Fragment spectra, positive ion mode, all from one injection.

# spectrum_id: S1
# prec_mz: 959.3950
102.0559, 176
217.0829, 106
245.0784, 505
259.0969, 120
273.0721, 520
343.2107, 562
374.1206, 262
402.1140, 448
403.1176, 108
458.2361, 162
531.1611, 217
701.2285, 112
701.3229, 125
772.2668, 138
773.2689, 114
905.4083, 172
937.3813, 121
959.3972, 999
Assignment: Low-mass fragments fit 102.0559 C4H8NO2+. No formula scored well. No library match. Retention time: 4.1 min.

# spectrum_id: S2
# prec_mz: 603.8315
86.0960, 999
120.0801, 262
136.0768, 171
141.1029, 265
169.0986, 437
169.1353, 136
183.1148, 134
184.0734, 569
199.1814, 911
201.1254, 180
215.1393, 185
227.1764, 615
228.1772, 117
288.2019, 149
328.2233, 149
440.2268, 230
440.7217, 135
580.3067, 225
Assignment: Low-mass fragments fit 141.1029 C7H13N2O+, 136.0768 C8H10NO+, 86.0960 C5H12N+. Often a marker: 136.0768 (tyrosine immonium); isomers are possible. No formula scored well. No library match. Retention time: 4.3 min.

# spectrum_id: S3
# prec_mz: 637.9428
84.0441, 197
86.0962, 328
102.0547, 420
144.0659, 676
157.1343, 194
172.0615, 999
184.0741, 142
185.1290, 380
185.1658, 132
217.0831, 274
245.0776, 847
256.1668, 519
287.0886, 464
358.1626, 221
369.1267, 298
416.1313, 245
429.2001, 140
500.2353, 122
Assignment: Low-mass fragments fit 157.1343 C8H17N2O+, 144.0659 C6H10NO3+, 102.0547 C4H8NO2+, 86.0962 C5H12N+, 84.0441 C4H6NO+. Often a marker: 84.0441 (glutamate or glutamine fragment); isomers are possible. No formula scored well. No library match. Retention time: 4.4 min.

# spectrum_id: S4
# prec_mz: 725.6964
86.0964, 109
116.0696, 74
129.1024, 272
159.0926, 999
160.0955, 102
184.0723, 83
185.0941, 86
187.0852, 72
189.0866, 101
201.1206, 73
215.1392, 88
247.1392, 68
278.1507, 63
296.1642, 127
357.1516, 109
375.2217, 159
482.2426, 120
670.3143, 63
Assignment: Low-mass fragments fit 116.0696 C5H10NO2+, 86.0964 C5H12N+. Ranked ion formulas (unconfirmed): C48H89N2O2+ 0.11. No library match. Retention time: 4.5 min.

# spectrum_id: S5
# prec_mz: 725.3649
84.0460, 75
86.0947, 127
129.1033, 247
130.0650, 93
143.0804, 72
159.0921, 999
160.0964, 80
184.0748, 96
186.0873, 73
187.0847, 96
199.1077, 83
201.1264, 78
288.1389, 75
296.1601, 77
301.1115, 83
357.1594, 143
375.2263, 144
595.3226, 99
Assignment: Low-mass fragments fit 130.0650 C9H8N+, 129.1033 C6H13N2O+. No formula scored well. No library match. Retention time: 4.5 min.

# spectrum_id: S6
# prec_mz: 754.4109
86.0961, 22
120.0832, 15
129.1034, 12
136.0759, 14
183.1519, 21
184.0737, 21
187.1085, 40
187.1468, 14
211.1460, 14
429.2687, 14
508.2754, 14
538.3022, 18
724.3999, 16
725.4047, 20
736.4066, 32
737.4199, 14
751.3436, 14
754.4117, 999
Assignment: Mass differences fit CH2O to 724.3999. Low-mass fragments fit 129.1034 C6H13N2O+, 86.0961 C5H12N+. No formula scored well. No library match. Retention time: 4.5 min.

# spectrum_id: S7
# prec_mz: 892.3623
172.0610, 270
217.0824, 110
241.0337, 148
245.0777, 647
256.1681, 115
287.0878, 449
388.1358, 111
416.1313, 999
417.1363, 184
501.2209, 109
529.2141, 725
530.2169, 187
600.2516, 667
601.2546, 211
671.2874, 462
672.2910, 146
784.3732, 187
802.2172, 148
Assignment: No formula scored well. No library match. Retention time: 4.6 min.

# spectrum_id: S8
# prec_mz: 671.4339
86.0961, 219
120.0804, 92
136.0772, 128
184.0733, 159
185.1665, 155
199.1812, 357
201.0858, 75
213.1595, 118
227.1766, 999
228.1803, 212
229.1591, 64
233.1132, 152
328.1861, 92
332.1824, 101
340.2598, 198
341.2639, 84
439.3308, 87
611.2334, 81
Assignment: Low-mass fragments fit 120.0804 C8H10N+, 86.0961 C5H12N+. No formula scored well. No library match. Retention time: 4.6 min.

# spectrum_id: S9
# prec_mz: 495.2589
86.0970, 88
129.0683, 131
131.0848, 100 C10H11+
145.0613, 97
145.1019, 97 C11H13+
147.1157, 89
157.1021, 219 C12H13+
179.0494, 126 C13H7O+
184.0745, 154
241.1988, 98
257.1920, 98
265.2128, 88
275.1967, 93
283.2060, 174 C20H27O+
301.2173, 999 C20H29O2+
302.2192, 204
459.2302, 98
493.2711, 111
Assignment: Tentative composition C26H39O9+. Retention time: 4.9 min.

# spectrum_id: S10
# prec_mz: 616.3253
86.0958, 56 C5H12N+
104.1067, 278 C5H14NO+
184.0743, 999 C5H15NO4P+
185.0732, 48
201.1243, 70
226.1216, 42
289.9420, 45
413.9797, 41
431.2391, 55 C18H40O9P+
455.9819, 54
477.9862, 80
540.0031, 146
555.2296, 134
557.2505, 43 C27H42O10P+
596.2918, 41
614.3082, 68
616.3233, 210 precursor
Assignment: Ion C30H51NO10P+, likely [M+H]+ of C30H50NO10P; structure open. Likely class: Glycerophospholipids. Retention time: 5.1 min.

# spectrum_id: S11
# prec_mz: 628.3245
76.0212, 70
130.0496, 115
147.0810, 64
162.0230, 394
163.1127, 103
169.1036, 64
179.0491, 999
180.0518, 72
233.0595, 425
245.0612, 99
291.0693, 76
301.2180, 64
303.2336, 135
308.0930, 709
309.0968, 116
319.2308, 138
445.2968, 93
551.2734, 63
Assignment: Low-mass fragments fit 163.1127 C11H15O+, 130.0496 C5H8NO3+. No formula scored well. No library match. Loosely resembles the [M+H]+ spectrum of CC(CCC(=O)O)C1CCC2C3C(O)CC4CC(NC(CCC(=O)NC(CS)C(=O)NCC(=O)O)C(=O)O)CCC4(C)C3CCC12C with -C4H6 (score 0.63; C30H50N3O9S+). Retention time: 5.4 min.

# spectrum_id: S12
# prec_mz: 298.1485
119.0848, 114 C9H11+
121.0644, 133 C8H9O+
135.0806, 357 C9H11O+
136.0335, 72
136.0880, 164 C9H12O+•
146.0723, 61
147.0802, 217 C10H11O+
147.1167, 186 C11H15+
149.0967, 72 C10H13O+
153.0382, 104
161.0971, 143 C11H13O+
167.0528, 449 C9H11OS+
175.1125, 493 C12H15O+
176.1214, 343
180.0614, 86
181.0693, 130 C10H13OS+
209.1004, 999 C12H17OS+
210.1029, 107
Assignment: Tentative composition C15H24NO3S+. Retention time: 5.4 min.

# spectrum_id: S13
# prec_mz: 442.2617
81.0703, 148 C6H9+
105.0703, 191 C8H9+
119.0858, 228 C9H11+
121.1014, 209 C9H13+
122.0277, 173 C3H8NO2S+
129.0689, 104 C10H9+
131.0870, 141
132.0121, 759 C4H6NO2S+
135.1180, 163 C10H15+
145.1012, 329 C11H13+
147.0801, 203 C10H11O+
153.0397, 151
163.1118, 158 C11H15O+
164.1126, 110
285.2264, 145 C17H33OS+
286.1124, 999 C13H20NO4S+
287.1151, 171
303.2321, 206 C20H31O2+
Assignment: Tentative composition C23H40NO5S+. Retention time: 5.5 min.

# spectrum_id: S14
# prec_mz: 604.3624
86.0979, 49
104.1070, 337 C5H14NO+
146.9818, 132
176.9945, 54 C5H6O5P+
184.0744, 999 C5H15NO4P+
185.0781, 87
348.2580, 73
421.2979, 98
422.2405, 41
423.2512, 208
545.2259, 72
545.2859, 195 C27H46O9P+
546.2863, 68
547.2439, 561
548.2446, 177
586.3475, 59 C30H53NO8P+
602.3388, 45
604.3600, 249 precursor
Assignment: Tentative composition C30H55NO9P+. Likely class: Glycerophospholipids. Retention time: 5.8 min.

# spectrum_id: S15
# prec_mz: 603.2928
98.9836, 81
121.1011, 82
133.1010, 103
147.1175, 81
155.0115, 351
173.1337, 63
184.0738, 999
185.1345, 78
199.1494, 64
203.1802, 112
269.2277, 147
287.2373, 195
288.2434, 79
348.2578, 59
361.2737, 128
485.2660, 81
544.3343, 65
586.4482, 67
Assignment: Low-mass fragments fit 173.1337 C13H17+, 147.1175 C11H15+, 133.1010 C10H13+, 121.1011 C9H13+. Ranked ion formulas (unconfirmed): C29H48O11P+ 0.21. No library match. Retention time: 6.9 min.

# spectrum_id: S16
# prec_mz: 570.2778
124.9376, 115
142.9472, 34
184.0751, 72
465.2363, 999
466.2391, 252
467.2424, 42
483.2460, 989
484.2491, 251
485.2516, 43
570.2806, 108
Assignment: Ranked ion formulas (unconfirmed): C25H50NO7P2S+ 0.11. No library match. Retention time: 7.5 min.

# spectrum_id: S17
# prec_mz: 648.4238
115.0881, 46
184.0739, 274 C5H15NO4P+
184.8883, 44
375.2343, 58
410.2315, 227 C18H37NO7P+
453.2455, 58
648.4225, 999 precursor
Assignment: A weak lead: PC 25:1;O2, C33H64NO10P, [M+H-H2O]+. Retention time: 8.4 min.

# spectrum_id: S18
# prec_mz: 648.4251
184.0742, 42 C5H15NO4P+
184.8896, 18
284.8192, 27
396.2139, 23 C17H35NO7P+
410.2318, 194 C18H37NO7P+
411.2302, 13
436.2097, 16 C19H35NO8P+
577.4138, 21
578.4203, 18 C30H61NO7P+
606.4215, 13
645.3658, 14
645.4941, 15
646.4387, 34
646.4993, 13
648.4244, 999 precursor
Assignment: A weak lead: PC 25:1;O2, C33H64NO10P, [M+H-H2O]+. Retention time: 9.4 min.

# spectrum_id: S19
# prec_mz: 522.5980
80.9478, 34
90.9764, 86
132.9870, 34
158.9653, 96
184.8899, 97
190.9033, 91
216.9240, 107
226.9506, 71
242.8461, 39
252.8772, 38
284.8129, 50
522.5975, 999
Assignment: Likely inorganic or metal-containing ion. Retention time: 10.4 min.

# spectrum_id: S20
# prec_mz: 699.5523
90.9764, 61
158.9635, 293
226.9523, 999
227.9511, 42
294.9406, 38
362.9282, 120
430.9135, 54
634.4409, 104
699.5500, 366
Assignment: Likely inorganic or metal-containing ion. Retention time: 11.7 min.

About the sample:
Species: Kyphosus hawaiiensis
MS platform: maXis
Preparation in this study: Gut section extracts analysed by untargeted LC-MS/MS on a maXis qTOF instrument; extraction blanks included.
This injection: setting: farmed; treatment: Sargassum diet; material: pyloric caeca
Project: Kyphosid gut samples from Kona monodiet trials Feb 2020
